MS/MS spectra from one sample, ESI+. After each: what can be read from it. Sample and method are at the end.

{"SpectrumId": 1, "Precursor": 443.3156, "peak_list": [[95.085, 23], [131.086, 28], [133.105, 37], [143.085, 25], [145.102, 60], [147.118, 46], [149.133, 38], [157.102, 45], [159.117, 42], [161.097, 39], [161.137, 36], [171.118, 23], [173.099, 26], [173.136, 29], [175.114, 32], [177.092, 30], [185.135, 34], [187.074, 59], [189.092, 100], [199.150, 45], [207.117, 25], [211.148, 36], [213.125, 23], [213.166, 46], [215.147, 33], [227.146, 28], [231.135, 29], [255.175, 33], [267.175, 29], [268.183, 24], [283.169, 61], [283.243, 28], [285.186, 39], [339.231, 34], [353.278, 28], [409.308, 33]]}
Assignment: Best ion formula, uncertain: C28H43O4+. tR 7.5 min.
Fragment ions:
  339.231 = C23H31O2+
  285.186 = C19H25O2+
  283.243 = C21H31+
  283.169 = C19H23O2+
  268.183 = C19H24O+•
  267.175 = C19H23O+
  255.175 = C18H23O+
  211.148 = C16H19+
  207.117 = C16H15+
  199.150 = C15H19+
  189.092 = C12H13O2+
  177.092 = C11H13O2+
  171.118 = C13H15+
  161.097 = C11H13O+
  159.117 = C12H15+
  157.102 = C12H13+
  149.133 = C11H17+
  147.118 = C11H15+
  145.102 = C11H13+
  143.085 = C11H11+
  131.086 = C10H11+
  95.085 = C7H11+

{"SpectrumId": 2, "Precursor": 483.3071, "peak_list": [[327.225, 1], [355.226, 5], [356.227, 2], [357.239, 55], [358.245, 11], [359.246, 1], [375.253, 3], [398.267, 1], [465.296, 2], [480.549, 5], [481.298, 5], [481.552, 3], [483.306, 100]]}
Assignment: C28H44NaO5+; most likely C28H44O5 as [M+Na]+. No structure assigned. A better scan would help confirm this. tR 7.5 min.
Fragment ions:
  483.306 = precursor
  357.239 = C21H34NaO3+

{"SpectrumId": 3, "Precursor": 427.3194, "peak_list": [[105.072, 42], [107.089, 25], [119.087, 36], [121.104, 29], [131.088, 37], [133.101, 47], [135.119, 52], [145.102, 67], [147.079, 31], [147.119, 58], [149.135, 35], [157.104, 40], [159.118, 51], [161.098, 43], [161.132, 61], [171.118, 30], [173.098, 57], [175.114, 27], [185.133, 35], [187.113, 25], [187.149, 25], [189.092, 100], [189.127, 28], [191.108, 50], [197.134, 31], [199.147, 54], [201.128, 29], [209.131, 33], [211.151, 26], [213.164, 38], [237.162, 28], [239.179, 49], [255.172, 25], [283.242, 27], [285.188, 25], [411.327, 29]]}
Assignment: Best ion formula, uncertain: C28H43O3+. tR 7.5 min.
Chance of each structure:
  C=C(C)C(C)C=CC(C)C1CCC2C1(C)CCC1C23C=CC2(CC(O)CCC12C)OO3 as [M+H]+, p=7%
  CC(C)C(C)C=CC(C)C1CCC2C1(C)CCC1C2(O)C(=O)C(O)C2(O)CC(O)CCC12C as [M+H-2H2O]+ (in silico), p=5%
  none of these, p=88%
Fragment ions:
  283.242 = C21H31+
  239.179 = C18H23+
  213.164 = C16H21+
  201.128 = C14H17O+
  197.134 = C15H17+
  191.108 = C12H15O2+
  189.127 = C13H17O+
  189.092 = C12H13O2+
  187.149 = C14H19+
  187.113 = C13H15O+
  185.133 = C14H17+
  171.118 = C13H15+
  161.132 = C12H17+
  159.118 = C12H15+
  145.102 = C11H13+
  133.101 = C10H13+
  119.087 = C9H11+

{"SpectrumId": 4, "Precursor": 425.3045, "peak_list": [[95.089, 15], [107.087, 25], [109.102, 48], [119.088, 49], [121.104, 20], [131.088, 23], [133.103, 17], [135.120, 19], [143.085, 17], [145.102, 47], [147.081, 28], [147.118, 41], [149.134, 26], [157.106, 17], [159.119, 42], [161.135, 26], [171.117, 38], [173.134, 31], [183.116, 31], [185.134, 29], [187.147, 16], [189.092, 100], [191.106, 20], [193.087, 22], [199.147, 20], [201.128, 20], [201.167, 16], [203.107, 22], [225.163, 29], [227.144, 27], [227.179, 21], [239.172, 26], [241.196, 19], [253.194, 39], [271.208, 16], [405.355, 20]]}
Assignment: Best ion formula, uncertain: C28H41O3+. A better scan would help confirm this. tR 7.5 min.
Fragment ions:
  271.208 = C19H27O+
  253.194 = C19H25+
  241.196 = C18H25+
  227.179 = C17H23+
  227.144 = C16H19O+
  203.107 = C13H15O2+
  201.128 = C14H17O+
  193.087 = C11H13O3+
  191.106 = C12H15O2+
  189.092 = C12H13O2+
  185.134 = C14H17+
  173.134 = C13H17+
  171.117 = C13H15+
  147.118 = C11H15+
  147.081 = C10H11O+
  145.102 = C11H13+
  143.085 = C11H11+
  133.103 = C10H13+
  109.102 = C8H13+

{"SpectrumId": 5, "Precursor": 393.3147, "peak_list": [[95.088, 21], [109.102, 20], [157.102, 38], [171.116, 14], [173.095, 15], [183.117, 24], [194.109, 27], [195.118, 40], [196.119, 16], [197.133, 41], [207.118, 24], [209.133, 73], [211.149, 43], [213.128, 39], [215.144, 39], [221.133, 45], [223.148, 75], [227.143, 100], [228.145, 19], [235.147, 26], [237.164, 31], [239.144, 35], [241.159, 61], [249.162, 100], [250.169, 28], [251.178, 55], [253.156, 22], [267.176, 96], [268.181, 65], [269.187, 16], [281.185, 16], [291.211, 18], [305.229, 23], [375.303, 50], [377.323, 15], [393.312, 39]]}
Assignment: Best ion formula, uncertain: C28H41O+. tR 7.6 min.
Fragment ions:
  393.312 = precursor
  305.229 = C23H29+ loss of C5H12O
  291.211 = C22H27+
  267.176 = C19H23O+
  241.159 = C17H21O+
  239.144 = C17H19O+
  237.164 = C18H21+
  227.143 = C16H19O+
  223.148 = C17H19+
  221.133 = C17H17+
  215.144 = C15H19O+
  213.128 = C15H17O+
  211.149 = C16H19+
  209.133 = C16H17+
  207.118 = C16H15+
  197.133 = C15H17+
  195.118 = C15H15+
  194.109 = C15H14+•
  183.117 = C14H15+
  157.102 = C12H13+
  109.102 = C8H13+

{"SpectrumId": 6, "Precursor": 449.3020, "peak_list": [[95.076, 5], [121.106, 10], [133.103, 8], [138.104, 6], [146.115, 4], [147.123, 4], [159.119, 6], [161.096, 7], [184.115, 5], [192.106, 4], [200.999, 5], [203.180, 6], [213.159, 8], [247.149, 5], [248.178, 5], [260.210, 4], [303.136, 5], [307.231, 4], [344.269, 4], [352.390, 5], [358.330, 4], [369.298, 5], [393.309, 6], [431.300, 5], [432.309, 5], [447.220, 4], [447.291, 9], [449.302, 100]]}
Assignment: Best ion formula, uncertain: C28H42NaO3+. Another ion of the same compound would help confirm this. tR 7.6 min.

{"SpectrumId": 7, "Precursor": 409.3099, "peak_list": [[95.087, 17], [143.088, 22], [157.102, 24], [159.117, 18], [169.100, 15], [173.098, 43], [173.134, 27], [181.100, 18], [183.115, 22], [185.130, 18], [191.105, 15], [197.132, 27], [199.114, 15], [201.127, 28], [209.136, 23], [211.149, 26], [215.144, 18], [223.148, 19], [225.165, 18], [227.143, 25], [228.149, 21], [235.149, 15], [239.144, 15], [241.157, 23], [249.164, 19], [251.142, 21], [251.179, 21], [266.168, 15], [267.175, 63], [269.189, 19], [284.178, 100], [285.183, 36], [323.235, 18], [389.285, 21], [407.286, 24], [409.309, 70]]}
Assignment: Best ion formula, uncertain: C28H41O2+. tR 7.7 min.
Fragment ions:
  409.309 = precursor
  284.178 = C19H24O2+•
  269.189 = C19H25O+
  267.175 = C19H23O+
  266.168 = C19H22O+•
  249.164 = C19H21+
  239.144 = C17H19O+
  235.149 = C18H19+
  227.143 = C16H19O+
  225.165 = C17H21+
  223.148 = C17H19+
  215.144 = C15H19O+
  211.149 = C16H19+
  201.127 = C14H17O+
  197.132 = C15H17+
  173.134 = C13H17+
  173.098 = C12H13O+
  159.117 = C12H15+
  157.102 = C12H13+

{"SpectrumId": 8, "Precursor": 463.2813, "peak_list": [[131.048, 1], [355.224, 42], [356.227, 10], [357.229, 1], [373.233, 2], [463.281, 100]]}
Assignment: C28H40NaO4+; most likely C28H40O4 as [M+Na]+. No structure assigned. tR 7.7 min.
Chance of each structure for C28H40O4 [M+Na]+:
  Jiangxienone, CC(C)C(C)C=CC(C)C1CCC2C(=CC(=O)OC3(C)CCC=CC3=O)C(=O)CCC21C, p=48%
  none of these, p=52%
Fragment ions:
  463.281 = precursor
  355.224 = C21H32NaO3+

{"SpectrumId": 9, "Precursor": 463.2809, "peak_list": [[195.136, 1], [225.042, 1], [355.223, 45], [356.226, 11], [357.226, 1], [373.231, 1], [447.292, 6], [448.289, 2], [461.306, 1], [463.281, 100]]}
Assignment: Best ion formula, uncertain: C28H40NaO4+. A better scan would help confirm this. tR 7.8 min.

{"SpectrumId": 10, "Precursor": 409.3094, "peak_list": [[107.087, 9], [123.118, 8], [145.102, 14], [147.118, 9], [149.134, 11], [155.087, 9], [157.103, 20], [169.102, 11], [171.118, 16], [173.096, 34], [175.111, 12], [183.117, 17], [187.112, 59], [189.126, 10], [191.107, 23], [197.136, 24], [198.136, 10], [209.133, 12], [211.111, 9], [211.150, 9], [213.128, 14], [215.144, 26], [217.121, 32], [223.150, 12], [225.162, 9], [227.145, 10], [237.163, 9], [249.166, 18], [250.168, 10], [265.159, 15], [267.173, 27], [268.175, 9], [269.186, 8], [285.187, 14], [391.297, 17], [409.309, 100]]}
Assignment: Composition C28H41O2+; not identified further. A better scan would help confirm this. tR 7.8 min.
Fragment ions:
  409.309 = precursor
  285.187 = C19H25O2+
  265.159 = C19H21O+
  249.166 = C19H21+
  237.163 = C18H21+
  227.145 = C16H19O+
  223.150 = C17H19+
  215.144 = C15H19O+
  213.128 = C15H17O+
  211.150 = C16H19+
  209.133 = C16H17+
  191.107 = C12H15O2+
  187.112 = C13H15O+
  183.117 = C14H15+
  173.096 = C12H13O+
  171.118 = C13H15+
  169.102 = C13H13+
  157.103 = C12H13+
  155.087 = C12H11+
  149.134 = C11H17+
  147.118 = C11H15+
  145.102 = C11H13+
  123.118 = C9H15+
  107.087 = C8H11+

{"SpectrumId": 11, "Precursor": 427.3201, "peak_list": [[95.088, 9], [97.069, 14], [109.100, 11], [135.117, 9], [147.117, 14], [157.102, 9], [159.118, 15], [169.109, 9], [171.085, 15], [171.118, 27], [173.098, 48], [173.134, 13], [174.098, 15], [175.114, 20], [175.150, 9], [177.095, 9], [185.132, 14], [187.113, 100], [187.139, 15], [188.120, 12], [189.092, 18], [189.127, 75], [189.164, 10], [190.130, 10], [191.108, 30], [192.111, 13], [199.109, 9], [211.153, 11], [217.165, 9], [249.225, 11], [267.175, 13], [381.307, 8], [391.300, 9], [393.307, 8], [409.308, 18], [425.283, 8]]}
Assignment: Best ion formula, uncertain: C28H43O3+. tR 7.8 min.
Fragment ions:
  391.300 = C28H39O+ loss of 2 H2O
  267.175 = C19H23O+
  191.108 = C12H15O2+
  189.164 = C14H21+
  189.127 = C13H17O+
  189.092 = C12H13O2+
  188.120 = C13H16O+•
  187.113 = C13H15O+
  185.132 = C14H17+
  173.134 = C13H17+
  171.118 = C13H15+
  159.118 = C12H15+
  157.102 = C12H13+
  147.117 = C11H15+
  135.117 = C10H15+

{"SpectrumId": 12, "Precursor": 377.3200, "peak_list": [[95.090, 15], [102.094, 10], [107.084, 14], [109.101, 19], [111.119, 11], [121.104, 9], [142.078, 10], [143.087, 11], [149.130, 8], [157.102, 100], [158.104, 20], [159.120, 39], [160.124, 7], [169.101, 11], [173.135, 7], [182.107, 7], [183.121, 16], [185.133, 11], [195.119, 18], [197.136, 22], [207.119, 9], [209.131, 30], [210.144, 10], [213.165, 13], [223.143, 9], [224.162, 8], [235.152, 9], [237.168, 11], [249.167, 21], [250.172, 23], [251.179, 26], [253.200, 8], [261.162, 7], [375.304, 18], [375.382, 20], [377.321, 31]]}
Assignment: Best ion formula, uncertain: C28H41+. A better scan would help confirm this. tR 7.9 min.

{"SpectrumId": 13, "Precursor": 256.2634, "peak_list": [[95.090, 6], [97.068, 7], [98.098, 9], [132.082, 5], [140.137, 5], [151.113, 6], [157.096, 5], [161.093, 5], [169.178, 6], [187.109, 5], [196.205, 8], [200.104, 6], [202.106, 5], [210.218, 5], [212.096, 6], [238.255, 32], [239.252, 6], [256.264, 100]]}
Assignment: Composition C16H34NO+; not identified further. tR 7.9 min.

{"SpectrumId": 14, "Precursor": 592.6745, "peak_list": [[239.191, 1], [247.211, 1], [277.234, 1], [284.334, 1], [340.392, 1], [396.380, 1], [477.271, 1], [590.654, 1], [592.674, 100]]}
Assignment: Best ion formula, uncertain: C41H86N+. tR 7.9 min.

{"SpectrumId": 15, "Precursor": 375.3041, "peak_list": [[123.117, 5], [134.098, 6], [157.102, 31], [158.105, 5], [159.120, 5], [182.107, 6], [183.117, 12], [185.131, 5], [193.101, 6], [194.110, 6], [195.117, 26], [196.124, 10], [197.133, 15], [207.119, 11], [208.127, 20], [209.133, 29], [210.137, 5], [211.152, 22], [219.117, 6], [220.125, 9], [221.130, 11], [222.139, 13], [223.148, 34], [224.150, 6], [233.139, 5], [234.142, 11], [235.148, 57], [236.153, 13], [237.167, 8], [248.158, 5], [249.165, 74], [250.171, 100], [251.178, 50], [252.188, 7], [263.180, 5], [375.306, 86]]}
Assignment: Best ion formula, uncertain: C28H39+. Possibly formed in the source. tR 7.9 min.
Fragment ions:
  375.306 = precursor
  263.180 = C20H23+
  249.165 = C19H21+
  235.148 = C18H19+
  234.142 = C18H18+•
  223.148 = C17H19+
  219.117 = C17H15+
  209.133 = C16H17+
  208.127 = C16H16+•
  207.119 = C16H15+
  197.133 = C15H17+
  195.117 = C15H15+
  193.101 = C15H13+
  183.117 = C14H15+
  157.102 = C12H13+
  123.117 = C9H15+

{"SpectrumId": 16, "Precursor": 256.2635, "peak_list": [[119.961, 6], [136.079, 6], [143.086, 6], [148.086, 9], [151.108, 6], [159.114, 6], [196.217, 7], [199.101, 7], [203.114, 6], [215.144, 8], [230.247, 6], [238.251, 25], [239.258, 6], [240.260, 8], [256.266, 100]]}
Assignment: Best ion formula, uncertain: C16H34NO+. tR 8.0 min.

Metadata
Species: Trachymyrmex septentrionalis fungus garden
MS platform: maXis
Material: ant trash material
Extract: dichloromethane:methanol 2:1
Method: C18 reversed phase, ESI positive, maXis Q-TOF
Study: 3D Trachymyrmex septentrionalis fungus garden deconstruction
